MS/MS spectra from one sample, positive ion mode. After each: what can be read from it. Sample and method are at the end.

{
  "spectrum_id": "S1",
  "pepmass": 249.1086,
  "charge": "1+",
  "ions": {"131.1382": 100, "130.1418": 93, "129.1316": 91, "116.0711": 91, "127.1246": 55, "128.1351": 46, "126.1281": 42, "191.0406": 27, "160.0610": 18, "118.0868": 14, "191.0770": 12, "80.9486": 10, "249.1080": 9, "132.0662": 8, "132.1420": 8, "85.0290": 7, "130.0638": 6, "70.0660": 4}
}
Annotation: Tentative composition C9H17N2O6+. This ion alone may not settle the call. Elutes at 0.7 min.

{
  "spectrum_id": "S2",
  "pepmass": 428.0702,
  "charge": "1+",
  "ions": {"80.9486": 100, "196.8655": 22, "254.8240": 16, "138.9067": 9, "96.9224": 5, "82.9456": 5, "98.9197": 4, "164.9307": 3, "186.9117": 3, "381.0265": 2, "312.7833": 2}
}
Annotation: Likely inorganic or metal-containing ion. Confidence 0.65. Elutes at 0.7 min.

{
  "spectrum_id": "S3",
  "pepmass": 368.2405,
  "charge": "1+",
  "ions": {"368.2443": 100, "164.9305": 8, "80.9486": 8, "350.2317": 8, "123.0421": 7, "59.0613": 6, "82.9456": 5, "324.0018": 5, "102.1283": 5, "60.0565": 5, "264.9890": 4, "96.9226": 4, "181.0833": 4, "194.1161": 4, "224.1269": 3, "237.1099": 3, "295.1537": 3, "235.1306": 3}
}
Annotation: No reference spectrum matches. No formula scored well. Losses from the precursor: H2O to 350.2317. Small ions: 102.1283 C6H16N+. Elutes at 0.8 min.

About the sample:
Source: Homo sapiens
Preparation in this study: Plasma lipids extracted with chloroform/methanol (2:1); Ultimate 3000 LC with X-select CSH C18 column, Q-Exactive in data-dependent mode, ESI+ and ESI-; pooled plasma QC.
Material: plasma
Method: positive mode (ESI+)
Extract: chloroform/methanol (2:1)
Title: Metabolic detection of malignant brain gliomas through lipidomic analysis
Keywords: Malignant brain gliomas, Lipidomics
